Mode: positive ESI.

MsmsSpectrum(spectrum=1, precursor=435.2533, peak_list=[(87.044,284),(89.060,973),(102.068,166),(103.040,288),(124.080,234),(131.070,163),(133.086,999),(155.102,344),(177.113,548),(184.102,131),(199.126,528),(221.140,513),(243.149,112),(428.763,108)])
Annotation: Small ions: 103.040 C4H7O3+, 89.060 C4H9O2+, 87.044 C4H7O2+. Formula: undetermined. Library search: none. Elutes at 3.3 min.

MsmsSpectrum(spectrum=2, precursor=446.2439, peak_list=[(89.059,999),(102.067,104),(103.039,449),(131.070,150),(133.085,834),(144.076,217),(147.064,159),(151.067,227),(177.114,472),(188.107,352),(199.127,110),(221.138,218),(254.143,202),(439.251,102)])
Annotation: Probably not a sample metabolite as such: magnesium adduct ion, MgC14H38N4O10+. Elutes at 3.3 min.

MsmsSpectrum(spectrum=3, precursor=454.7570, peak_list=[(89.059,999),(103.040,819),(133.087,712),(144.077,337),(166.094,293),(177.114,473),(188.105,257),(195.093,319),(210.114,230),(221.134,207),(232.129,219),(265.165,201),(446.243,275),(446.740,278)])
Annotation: Small ions: 103.040 C4H7O3+, 89.059 C4H9O2+. Formula: undetermined. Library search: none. Elutes at 3.3 min.

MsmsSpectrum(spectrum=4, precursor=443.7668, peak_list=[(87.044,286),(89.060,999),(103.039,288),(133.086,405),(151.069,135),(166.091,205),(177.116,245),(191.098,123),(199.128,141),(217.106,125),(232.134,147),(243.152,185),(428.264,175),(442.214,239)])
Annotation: Small ions: 103.039 C4H7O3+, 89.060 C4H9O2+, 87.044 C4H7O2+. Formula: undetermined. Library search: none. Elutes at 3.3 min.

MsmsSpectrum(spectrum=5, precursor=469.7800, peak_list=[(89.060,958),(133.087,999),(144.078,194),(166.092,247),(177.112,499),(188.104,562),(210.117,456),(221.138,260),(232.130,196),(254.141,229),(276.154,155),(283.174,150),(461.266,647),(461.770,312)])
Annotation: Small ions: 89.060 C4H9O2+. Formula: undetermined. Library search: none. Elutes at 3.3 min.

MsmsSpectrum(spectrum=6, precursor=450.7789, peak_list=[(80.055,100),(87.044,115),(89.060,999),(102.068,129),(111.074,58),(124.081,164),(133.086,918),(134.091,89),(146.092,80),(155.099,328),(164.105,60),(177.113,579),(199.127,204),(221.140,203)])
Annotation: Small ions: 146.092 C5H12N3O2+, 89.060 C4H9O2+, 87.044 C4H7O2+. Formula: undetermined. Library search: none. Elutes at 3.3 min.

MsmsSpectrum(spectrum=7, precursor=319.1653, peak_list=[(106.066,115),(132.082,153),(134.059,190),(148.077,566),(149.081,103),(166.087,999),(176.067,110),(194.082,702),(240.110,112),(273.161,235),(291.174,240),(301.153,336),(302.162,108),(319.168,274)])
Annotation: C17H23N2O4+; most likely C17H22N2O4 as [M+H]+. No structure assigned. Elutes at 3.3 min.

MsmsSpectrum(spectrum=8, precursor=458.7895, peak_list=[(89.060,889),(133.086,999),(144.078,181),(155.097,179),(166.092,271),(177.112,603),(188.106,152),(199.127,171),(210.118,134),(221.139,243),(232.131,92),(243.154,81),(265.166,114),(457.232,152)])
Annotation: Small ions: 89.060 C4H9O2+. Formula: undetermined. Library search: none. Elutes at 3.3 min.

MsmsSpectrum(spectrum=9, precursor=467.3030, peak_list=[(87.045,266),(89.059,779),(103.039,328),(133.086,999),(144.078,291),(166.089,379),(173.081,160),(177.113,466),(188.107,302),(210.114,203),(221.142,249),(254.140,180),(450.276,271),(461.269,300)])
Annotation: Tentative composition C26H43O7+. A better scan would help confirm this. Elutes at 3.3 min.

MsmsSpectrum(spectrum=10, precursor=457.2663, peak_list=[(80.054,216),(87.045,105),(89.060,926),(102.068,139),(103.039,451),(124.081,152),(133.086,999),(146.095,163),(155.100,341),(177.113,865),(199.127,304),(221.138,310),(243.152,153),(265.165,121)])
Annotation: Tentative composition C20H41O11+. A better scan would help confirm this. Elutes at 3.3 min.
Peaks: 265.165 C12H25O6+ | 221.138 C10H21O5+ | 103.039 C4H7O3+ | 89.060 C4H9O2+

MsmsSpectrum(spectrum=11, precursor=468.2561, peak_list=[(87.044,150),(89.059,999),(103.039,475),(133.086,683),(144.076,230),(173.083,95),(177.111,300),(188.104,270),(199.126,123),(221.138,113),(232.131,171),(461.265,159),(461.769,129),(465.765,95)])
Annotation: Small ions: 103.039 C4H7O3+, 89.059 C4H9O2+, 87.044 C4H7O2+. Formula: undetermined. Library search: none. Elutes at 3.3 min.

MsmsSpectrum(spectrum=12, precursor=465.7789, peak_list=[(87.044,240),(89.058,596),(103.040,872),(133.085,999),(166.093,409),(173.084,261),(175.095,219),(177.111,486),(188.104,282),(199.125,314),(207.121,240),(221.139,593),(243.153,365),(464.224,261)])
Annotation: Small ions: 87.044 C4H7O2+. Formula: undetermined. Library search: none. Elutes at 3.3 min.

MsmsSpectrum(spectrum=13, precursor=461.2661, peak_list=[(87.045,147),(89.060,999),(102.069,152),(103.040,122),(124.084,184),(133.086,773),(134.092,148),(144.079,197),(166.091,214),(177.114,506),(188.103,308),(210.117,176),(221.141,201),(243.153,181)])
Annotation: Small ions: 103.040 C4H7O3+, 89.060 C4H9O2+. Formula: undetermined. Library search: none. Elutes at 3.3 min.

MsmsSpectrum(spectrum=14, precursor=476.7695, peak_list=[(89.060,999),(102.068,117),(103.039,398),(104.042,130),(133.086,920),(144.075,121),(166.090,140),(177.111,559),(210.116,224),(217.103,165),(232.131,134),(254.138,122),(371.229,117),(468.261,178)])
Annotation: Small ions: 103.039 C4H7O3+, 89.060 C4H9O2+. Formula: undetermined. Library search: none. Elutes at 3.3 min.

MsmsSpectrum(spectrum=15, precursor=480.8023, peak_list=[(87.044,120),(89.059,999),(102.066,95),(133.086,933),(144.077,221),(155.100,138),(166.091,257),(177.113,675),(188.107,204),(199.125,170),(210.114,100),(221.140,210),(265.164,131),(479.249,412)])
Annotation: Small ions: 89.059 C4H9O2+, 87.044 C4H7O2+. Formula: undetermined. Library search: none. Elutes at 3.3 min.

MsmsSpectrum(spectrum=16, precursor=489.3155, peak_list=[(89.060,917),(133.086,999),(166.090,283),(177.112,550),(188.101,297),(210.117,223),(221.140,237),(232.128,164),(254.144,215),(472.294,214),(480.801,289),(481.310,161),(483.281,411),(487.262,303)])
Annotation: Small ions: 89.060 C4H9O2+. Formula: undetermined. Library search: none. Elutes at 3.3 min.

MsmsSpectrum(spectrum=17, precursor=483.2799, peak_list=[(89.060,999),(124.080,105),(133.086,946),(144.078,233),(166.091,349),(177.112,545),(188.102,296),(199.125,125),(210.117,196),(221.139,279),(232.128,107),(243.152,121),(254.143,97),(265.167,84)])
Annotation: Small ions: 89.060 C4H9O2+. Formula: undetermined. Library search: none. Elutes at 3.3 min.

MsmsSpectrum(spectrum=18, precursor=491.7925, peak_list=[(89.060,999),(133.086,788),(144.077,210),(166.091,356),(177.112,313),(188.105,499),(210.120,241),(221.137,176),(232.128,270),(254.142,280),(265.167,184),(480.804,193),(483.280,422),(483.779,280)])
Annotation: Small ions: 89.060 C4H9O2+. Formula: undetermined. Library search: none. Elutes at 3.3 min.

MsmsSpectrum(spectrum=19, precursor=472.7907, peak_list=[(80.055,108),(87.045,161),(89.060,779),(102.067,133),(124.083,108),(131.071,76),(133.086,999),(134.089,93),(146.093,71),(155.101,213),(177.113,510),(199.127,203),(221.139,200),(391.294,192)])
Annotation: Small ions: 89.060 C4H9O2+, 87.045 C4H7O2+. Formula: undetermined. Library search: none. Elutes at 3.4 min.

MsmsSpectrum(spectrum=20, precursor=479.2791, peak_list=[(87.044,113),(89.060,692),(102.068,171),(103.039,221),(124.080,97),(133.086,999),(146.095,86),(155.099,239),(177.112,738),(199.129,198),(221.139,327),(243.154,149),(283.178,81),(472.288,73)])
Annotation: Small ions: 103.039 C4H7O3+, 89.060 C4H9O2+, 87.044 C4H7O2+. Formula: undetermined. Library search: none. Elutes at 3.4 min.

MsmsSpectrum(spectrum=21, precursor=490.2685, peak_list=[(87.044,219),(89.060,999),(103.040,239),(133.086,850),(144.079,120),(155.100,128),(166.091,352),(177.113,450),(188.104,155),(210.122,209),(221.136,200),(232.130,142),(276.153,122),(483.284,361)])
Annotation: Small ions: 103.040 C4H7O3+, 89.060 C4H9O2+, 87.044 C4H7O2+. Formula: undetermined. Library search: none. Elutes at 3.4 min.

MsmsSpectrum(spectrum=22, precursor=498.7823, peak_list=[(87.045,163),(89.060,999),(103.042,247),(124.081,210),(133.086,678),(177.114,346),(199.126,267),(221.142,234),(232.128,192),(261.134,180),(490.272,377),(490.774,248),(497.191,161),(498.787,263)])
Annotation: Small ions: 89.060 C4H9O2+, 87.045 C4H7O2+. Formula: undetermined. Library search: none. Elutes at 3.4 min.

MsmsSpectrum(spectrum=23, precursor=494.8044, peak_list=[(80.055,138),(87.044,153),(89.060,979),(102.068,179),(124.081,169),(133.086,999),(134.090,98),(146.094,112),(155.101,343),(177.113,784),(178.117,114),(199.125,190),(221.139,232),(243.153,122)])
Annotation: Small ions: 89.060 C4H9O2+, 87.044 C4H7O2+. Formula: undetermined. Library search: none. Elutes at 3.4 min.

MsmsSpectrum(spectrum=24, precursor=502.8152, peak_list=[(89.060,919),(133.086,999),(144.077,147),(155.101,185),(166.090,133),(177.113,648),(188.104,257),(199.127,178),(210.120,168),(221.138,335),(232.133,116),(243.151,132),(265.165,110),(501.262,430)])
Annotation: Small ions: 89.060 C4H9O2+. Formula: undetermined. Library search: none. Elutes at 3.4 min.

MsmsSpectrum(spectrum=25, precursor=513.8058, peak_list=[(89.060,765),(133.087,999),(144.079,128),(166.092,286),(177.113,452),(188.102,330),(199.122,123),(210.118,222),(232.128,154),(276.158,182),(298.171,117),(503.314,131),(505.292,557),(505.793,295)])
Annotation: Small ions: 89.060 C4H9O2+. Formula: undetermined. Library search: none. Elutes at 3.4 min.

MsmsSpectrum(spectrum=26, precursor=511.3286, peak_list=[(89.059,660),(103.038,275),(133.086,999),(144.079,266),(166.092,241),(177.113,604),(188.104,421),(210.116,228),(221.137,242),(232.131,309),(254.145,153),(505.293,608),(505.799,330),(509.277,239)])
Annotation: Tentative composition C28H47O8+. A better scan would help confirm this. Elutes at 3.4 min.
Peaks: 103.038 C4H7O3+

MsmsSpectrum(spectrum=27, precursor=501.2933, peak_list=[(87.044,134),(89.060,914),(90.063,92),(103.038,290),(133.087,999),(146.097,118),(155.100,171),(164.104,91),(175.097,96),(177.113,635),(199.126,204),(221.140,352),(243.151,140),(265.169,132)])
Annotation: Tentative composition C22H45O12+. A better scan would help confirm this. Elutes at 3.4 min.

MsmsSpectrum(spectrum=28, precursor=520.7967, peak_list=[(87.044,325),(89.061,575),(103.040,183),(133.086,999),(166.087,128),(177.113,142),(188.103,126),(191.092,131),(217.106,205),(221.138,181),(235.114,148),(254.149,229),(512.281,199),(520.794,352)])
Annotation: Small ions: 103.040 C4H7O3+, 87.044 C4H7O2+. Formula: undetermined. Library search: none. Elutes at 3.4 min.

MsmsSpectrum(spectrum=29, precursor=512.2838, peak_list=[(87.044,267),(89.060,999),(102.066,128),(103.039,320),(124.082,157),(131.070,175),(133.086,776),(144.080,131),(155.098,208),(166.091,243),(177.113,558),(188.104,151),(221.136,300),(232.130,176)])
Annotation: Small ions: 103.039 C4H7O3+, 89.060 C4H9O2+, 87.044 C4H7O2+. Formula: undetermined. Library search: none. Elutes at 3.4 min.

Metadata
Organism: Homo sapiens
Instrument: maXis
Study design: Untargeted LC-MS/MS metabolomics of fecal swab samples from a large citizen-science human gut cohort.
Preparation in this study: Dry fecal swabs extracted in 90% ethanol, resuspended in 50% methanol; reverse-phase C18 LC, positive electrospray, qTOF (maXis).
Material: feces
Extract: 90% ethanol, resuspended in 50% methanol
Clinical group: unhealthy (not otherwise specified)
Title: AmericanGut3K dataset
Tags: Fecal
